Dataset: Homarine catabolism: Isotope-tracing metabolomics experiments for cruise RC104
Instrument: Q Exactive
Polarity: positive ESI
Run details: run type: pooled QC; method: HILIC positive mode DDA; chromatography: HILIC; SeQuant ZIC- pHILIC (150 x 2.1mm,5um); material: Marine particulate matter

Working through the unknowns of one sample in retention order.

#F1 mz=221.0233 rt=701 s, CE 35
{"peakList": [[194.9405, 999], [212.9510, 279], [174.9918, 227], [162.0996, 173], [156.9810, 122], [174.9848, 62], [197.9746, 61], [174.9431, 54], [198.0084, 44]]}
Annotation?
Reads as inorganic or metal-containing ion.

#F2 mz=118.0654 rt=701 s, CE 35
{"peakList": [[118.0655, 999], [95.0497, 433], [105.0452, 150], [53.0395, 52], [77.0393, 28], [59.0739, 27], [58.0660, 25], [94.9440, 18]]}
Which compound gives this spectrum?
Ion formula probably C8H8N+.

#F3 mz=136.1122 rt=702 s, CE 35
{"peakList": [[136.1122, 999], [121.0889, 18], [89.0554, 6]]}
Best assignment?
The ion is C9H14N+. A better scan would help confirm this.
Peaks:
  121.0889 C8H11N+•
  136.1122 C9H14N+ (precursor)

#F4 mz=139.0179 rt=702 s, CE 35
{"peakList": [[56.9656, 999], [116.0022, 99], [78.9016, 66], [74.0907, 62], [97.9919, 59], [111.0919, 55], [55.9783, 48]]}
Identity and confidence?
Reads as inorganic or metal-containing ion. A better scan would help confirm this.

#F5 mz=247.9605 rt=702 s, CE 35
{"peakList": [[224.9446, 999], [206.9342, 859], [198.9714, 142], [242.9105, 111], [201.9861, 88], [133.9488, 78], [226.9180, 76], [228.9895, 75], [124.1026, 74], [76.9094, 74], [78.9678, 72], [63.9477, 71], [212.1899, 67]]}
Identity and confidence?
Reads as inorganic or metal-containing ion.

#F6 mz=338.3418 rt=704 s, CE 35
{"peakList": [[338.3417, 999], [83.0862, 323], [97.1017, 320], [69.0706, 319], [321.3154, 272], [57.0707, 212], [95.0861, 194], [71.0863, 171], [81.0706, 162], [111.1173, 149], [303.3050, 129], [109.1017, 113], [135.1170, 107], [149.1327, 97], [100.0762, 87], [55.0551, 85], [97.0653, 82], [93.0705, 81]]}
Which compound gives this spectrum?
Likely formula C22H43NO ([M+H]+, ion C22H44NO+). Likely class: Fatty Acyls.
Peaks:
  55.0551 C4H7+
  57.0707 C4H9+
  69.0706 C5H9+
  71.0863 C5H11+
  81.0706 C6H9+
  83.0862 C6H11+
  93.0705 C7H9+
  95.0861 C7H11+
  97.0653 C6H9O+
  97.1017 C7H13+
  100.0762 C5H10NO+
  109.1017 C8H13+
  111.1173 C8H15+
  135.1170 C10H15+
  149.1327 C11H17+
  303.3050 C22H39+ (H2O + NH3 lost)
  321.3154 C22H41O+ (NH3 lost)
  338.3417 C22H44NO+ (precursor)

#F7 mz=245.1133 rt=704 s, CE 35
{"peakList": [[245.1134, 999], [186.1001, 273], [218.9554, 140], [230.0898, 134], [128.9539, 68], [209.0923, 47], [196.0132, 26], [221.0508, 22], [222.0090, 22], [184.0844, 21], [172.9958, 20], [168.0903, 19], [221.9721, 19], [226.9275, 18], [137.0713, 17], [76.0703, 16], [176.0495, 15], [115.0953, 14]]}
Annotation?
[M+H]+ of C10H16N2O5, probably Palythine, COC1=C(NCC(=O)O)CC(O)(CO)CC1=N. Likely class: Carboxylic acids and derivatives. A better scan would help confirm this.
Peaks:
  137.0713 C7H9N2O+
  209.0923 C10H13N2O3+ (2 H2O lost)
  230.0898 C9H14N2O5+•
  245.1134 C10H17N2O5+ (precursor)
Ranked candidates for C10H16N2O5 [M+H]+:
  Palythine, COC1=C(NCC(=O)O)CC(O)(CO)CC1=N (0.74)
  something else (0.26)

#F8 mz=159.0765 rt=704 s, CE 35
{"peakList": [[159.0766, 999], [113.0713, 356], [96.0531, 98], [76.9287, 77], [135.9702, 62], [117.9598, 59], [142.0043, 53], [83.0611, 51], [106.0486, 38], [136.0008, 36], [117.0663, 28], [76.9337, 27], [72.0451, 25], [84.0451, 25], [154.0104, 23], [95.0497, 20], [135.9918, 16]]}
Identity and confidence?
The ion is C6H11N2O3+. A better scan would help confirm this.

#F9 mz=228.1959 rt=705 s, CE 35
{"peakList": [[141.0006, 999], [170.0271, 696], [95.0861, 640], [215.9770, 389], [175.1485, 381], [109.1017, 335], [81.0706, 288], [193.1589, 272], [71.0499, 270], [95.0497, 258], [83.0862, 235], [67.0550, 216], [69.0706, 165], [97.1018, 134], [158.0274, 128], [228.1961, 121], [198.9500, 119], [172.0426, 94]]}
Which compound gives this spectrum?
The ion is C13H26NO2+.
Peaks:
  67.0550 C5H7+
  69.0706 C5H9+
  71.0499 C4H7O+
  81.0706 C6H9+
  83.0862 C6H11+
  95.0497 C6H7O+
  95.0861 C7H11+
  97.1018 C7H13+
  109.1017 C8H13+
  175.1485 C13H19+ (2 H2O + NH3 lost)
  193.1589 C13H21O+ (H2O + NH3 lost)
  228.1961 C13H26NO2+ (precursor)

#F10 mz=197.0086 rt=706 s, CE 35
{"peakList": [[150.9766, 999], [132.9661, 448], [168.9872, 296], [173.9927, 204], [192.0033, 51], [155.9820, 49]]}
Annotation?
Reads as inorganic or metal-containing ion.

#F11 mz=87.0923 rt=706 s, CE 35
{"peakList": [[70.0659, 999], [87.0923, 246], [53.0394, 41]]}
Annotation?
Likely formula C4H10N2 ([M+H]+, ion C4H11N2+).
Peaks:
  70.0659 C4H8N+ (NH3 lost)
  87.0923 C4H11N2+ (precursor)

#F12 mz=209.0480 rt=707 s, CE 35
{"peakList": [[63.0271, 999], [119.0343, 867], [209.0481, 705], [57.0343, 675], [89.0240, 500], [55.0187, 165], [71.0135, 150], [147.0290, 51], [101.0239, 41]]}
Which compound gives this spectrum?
Ion formula probably C7H13O5S+.
Peaks:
  55.0187 C3H3O+
  57.0343 C3H5O+
  63.0271 C2H7S+
  71.0135 C3H3O2+
  89.0240 C3H5O3+
  101.0239 C4H5O3+
  119.0343 C4H7O4+ (C3H6OS lost)
  147.0290 C5H7O5+ (C2H6S lost)
  209.0481 C7H13O5S+ (precursor)
Ranked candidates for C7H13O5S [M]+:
  C[S+](C)CC(C(=O)O)C(O)C(=O)O (in silico) (0.09)
  C[S+](C)CC(O)C(O)C(=O)C(=O)O (in silico) (0.07)
  something else (0.84)

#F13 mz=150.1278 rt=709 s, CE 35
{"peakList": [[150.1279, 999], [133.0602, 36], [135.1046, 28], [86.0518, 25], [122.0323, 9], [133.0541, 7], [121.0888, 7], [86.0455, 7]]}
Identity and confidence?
Ion formula probably C10H16N+.

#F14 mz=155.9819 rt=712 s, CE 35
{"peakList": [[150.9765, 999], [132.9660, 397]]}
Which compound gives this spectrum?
Reads as inorganic or metal-containing ion.

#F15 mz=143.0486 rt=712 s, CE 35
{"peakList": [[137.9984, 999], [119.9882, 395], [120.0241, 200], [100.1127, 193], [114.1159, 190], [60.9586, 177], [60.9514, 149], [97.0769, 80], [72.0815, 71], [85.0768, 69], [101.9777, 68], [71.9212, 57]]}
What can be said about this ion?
Ion formula probably C2H11N2O3S+. Another ion of the same compound would help confirm this. Much of the strong signal is not assigned to this ion.

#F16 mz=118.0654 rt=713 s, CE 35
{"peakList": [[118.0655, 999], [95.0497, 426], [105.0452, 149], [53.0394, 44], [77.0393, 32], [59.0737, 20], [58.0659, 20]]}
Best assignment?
Ion formula probably C8H8N+.

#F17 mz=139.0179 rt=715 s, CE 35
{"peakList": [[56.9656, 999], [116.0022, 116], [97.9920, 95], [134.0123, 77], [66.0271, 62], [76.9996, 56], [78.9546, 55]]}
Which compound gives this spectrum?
Reads as inorganic or metal-containing ion. A better scan would help confirm this.

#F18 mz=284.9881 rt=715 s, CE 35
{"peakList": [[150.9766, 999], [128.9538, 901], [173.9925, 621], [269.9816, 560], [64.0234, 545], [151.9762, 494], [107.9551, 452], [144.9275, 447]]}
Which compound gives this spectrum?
Reads as inorganic or metal-containing ion.

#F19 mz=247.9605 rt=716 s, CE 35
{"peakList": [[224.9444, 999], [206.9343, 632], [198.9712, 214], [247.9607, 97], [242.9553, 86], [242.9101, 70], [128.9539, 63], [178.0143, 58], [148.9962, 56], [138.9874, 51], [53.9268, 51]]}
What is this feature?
Reads as inorganic or metal-containing ion.

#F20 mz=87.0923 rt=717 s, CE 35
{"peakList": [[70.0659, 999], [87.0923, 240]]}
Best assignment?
Likely formula C4H10N2 ([M+H]+, ion C4H11N2+).
Peaks:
  70.0659 C4H8N+ (NH3 lost)
  87.0923 C4H11N2+ (precursor)
Ranked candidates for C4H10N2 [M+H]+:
  2-methylprop-1-ene-1,1-diamine, CC(C)=C(N)N (0.11)
  1-imino-2-methylpropan-2-amine, CC(C)(N)C=N (0.04)
  but-3-ene-1,1-diamine, C=CCC(N)N (0.04)
  2-(methylideneamino)propan-2-amine, C=NC(C)(C)N (0.04)
  pyrrolidin-3-amine, NC1CCNC1 (0.03)
  something else (0.74)

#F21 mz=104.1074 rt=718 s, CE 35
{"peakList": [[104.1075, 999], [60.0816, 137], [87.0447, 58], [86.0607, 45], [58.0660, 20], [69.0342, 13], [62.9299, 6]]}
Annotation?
[M]+ of C5H14NO, probably Choline, C[N+](C)(C)CCO. Likely class: Organonitrogen compounds. A better scan would help confirm this.
Peaks:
  58.0660 C3H8N+ dimethyliminium
  60.0816 C3H10N+ protonated trimethylamine
  104.1075 C5H14NO+ (precursor)
Ranked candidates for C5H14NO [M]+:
  Choline, C[N+](C)(C)CCO (0.87)
  something else (0.13)

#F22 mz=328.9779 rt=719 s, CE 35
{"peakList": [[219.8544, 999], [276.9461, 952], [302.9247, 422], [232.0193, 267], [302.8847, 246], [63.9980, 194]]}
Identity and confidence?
Reads as inorganic or metal-containing ion.

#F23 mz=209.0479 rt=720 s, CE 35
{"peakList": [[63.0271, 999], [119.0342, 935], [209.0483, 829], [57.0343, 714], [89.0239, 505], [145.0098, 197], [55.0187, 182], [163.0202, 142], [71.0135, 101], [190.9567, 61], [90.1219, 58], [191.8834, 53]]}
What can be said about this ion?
Fragments with one fitting formula: 119.0342 C4H7O4+, 89.0239 C3H5O3+, 71.0135 C3H3O2+. Formula: undetermined. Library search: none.

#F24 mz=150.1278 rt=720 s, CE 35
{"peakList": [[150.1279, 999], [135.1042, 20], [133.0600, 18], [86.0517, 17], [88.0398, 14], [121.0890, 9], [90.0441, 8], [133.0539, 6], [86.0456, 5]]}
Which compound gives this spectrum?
Ion formula probably C10H16N+.

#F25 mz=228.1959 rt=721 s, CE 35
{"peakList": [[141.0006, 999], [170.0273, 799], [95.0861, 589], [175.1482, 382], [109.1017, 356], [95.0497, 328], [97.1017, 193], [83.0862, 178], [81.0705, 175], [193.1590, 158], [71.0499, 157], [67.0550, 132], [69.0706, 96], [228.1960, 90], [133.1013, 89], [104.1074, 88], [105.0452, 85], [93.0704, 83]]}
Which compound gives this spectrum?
The ion is C13H26NO2+. The spectrum may be mixed.
Peaks:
  67.0550 C5H7+
  69.0706 C5H9+
  71.0499 C4H7O+
  81.0705 C6H9+
  83.0862 C6H11+
  93.0704 C7H9+
  95.0497 C6H7O+
  95.0861 C7H11+
  97.1017 C7H13+
  104.1074 C5H14NO+
  109.1017 C8H13+
  133.1013 C10H13+ (C3H13NO2 lost)
  175.1482 C13H19+ (2 H2O + NH3 lost)
  193.1590 C13H21O+ (H2O + NH3 lost)
  228.1960 C13H26NO2+ (precursor)
